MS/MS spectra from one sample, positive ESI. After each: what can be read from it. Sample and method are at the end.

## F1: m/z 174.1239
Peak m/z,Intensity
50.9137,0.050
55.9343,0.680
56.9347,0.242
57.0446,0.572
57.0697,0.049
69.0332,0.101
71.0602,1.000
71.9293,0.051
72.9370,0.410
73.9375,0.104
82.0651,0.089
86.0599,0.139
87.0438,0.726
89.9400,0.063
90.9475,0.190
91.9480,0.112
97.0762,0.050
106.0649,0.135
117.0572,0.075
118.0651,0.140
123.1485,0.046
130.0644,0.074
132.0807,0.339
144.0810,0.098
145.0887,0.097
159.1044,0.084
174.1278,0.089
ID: Likely formula C7H15N3O2 ([M+H]+, ion C7H16N3O2+). (p = 0.73). Retention 1.2 min.
Peaks: 57.0446 C2H5N2+; 57.0697 C4H9+; 69.0332 C4H5O+; 71.0602 C3H7N2+; 82.0651 C5H8N+ (loss of C2H8N2O2); 86.0599 C4H8NO+ (loss of C3H8N2O); 87.0438 C4H7O2+ (loss of C3H9N3); 97.0762 C5H9N2+ (loss of C2H7NO2)

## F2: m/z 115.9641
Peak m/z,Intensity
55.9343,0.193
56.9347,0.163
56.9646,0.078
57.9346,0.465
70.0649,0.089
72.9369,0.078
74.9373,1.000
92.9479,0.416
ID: Probably not a sample metabolite as such: nickel adduct ion, NiC2H4NO+. (p = 0.86). Retention 1.3 min.

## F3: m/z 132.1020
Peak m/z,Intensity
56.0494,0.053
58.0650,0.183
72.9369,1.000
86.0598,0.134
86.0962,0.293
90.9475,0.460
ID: Likely formula C6H13NO2 ([M+H]+, ion C6H14NO2+). Much of the strong signal is not assigned to this ion. Retention 1.3 min.

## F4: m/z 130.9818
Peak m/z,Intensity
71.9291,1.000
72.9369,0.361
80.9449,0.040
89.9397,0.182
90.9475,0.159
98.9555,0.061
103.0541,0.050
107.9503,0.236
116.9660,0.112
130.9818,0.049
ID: Likely inorganic or metal-containing ion. (p = 0.80). Retention 1.3 min.

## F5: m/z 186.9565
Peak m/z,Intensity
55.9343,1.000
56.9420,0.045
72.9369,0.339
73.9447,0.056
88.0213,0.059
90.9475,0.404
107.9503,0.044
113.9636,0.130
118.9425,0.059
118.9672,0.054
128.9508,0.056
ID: Likely inorganic or metal-containing ion. (p = 0.80). Retention 1.3 min.

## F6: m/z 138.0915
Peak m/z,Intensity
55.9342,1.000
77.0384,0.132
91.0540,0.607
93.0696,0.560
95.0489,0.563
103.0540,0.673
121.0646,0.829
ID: The ion is C8H12NO+. Class: Benzene and substituted derivatives. (p = 1.00). Retention 1.2 min.
Peaks: 77.0384 C6H5+ (loss of C2H7NO); 91.0540 C7H7+ (loss of CH5NO); 93.0696 C7H9+ (loss of CH3NO); 95.0489 C6H7O+ (loss of C2H5N); 103.0540 C8H7+ (loss of H2O + NH3); 121.0646 C8H9O+ (loss of NH3)

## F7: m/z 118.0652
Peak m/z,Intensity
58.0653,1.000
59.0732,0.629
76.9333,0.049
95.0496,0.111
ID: The ion is C8H8N+. Retention 1.2 min.

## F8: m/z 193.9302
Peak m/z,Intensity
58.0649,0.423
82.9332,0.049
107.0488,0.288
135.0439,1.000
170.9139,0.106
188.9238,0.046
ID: No confident match or formula. Retention 1.2 min.

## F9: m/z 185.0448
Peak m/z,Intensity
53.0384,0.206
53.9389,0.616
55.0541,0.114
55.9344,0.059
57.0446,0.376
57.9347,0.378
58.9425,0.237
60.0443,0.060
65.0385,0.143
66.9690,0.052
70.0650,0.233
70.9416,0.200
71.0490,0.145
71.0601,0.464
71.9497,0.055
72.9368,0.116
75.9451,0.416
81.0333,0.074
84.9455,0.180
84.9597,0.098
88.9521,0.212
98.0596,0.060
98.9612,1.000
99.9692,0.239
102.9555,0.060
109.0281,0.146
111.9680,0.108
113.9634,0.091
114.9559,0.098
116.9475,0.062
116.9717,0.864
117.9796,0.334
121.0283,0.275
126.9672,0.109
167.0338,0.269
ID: Neutral losses: H2O to 167.0338, CH2O2 + H2O to 121.0283. Fragments with one fitting formula: 109.0281 C6H5O2+, 81.0333 C5H5O+, 71.0490 C4H7O+, 65.0385 C5H5+, 55.0541 C4H7+, 53.0384 C4H5+. Retention 1.3 min.

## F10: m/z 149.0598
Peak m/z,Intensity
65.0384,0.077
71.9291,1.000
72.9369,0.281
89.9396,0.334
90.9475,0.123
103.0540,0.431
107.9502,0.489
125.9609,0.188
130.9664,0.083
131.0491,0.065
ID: Best ion formula, uncertain: C9H9O2+. Much of the strong signal is not assigned to this ion. Retention 1.2 min.

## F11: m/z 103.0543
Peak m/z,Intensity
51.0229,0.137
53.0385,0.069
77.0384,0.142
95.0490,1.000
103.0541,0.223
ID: The ion is C8H7+. Much of the strong signal is not assigned to this ion. Retention 1.1 min.

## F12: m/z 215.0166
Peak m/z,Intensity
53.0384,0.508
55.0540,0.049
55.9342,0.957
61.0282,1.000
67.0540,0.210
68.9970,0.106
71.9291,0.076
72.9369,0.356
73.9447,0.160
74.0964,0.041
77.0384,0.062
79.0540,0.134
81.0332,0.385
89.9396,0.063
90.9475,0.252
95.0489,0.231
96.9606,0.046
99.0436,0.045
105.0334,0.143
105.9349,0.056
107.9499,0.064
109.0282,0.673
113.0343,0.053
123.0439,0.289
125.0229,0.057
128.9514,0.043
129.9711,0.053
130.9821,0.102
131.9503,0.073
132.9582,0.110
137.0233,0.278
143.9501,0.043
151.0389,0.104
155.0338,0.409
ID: Fragments with one fitting formula: 155.0338 C7H7O4+, 125.0229 C6H5O3+, 109.0282 C6H5O2+, 81.0332 C5H5O+, 77.0384 C6H5+, 61.0282 C2H5O2+, 53.0384 C4H5+. Retention 1.1 min.

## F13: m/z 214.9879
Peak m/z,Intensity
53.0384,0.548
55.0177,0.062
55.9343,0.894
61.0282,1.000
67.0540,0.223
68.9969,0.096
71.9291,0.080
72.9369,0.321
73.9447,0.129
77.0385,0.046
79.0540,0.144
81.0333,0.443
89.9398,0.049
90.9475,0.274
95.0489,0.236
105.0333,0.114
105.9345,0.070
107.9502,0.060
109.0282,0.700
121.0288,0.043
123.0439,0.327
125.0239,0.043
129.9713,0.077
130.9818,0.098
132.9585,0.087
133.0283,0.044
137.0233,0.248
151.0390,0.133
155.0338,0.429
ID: Not annotated. Retention 1.1 min.

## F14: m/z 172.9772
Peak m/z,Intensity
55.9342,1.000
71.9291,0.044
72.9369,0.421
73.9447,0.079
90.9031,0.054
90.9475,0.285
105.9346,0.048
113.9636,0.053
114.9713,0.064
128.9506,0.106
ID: Likely inorganic or metal-containing ion. (p = 0.80). Retention 1.3 min.

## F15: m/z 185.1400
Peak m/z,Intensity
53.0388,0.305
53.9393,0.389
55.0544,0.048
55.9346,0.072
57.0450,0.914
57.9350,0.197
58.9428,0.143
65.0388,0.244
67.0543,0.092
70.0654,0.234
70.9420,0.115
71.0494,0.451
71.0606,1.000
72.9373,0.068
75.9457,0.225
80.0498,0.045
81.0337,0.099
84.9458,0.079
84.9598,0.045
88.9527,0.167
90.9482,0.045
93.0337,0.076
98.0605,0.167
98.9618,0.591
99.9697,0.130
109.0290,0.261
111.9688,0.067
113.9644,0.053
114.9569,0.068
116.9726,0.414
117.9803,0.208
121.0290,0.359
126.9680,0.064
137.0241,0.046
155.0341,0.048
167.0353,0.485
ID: Fragments with one fitting formula: 71.0606 C3H7N2+, 70.0654 C4H8N+, 57.0450 C2H5N2+. Possible markers: 70.0654 (proline immonium). Retention 1.3 min.

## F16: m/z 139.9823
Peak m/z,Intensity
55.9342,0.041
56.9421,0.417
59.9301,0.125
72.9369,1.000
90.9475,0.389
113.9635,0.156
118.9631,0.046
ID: Likely inorganic or metal-containing ion. (p = 0.80). Retention 1.3 min.

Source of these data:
Species: Piper
Mass spectrometer: Orbitrap ID-X
Preparation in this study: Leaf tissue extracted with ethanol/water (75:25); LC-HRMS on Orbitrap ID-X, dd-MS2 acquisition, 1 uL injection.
Extract: ethanol/water 75:25
Method: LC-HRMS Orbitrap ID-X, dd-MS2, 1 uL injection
Material: leaf
Dataset: Piper Plants LC-HRMS Screening
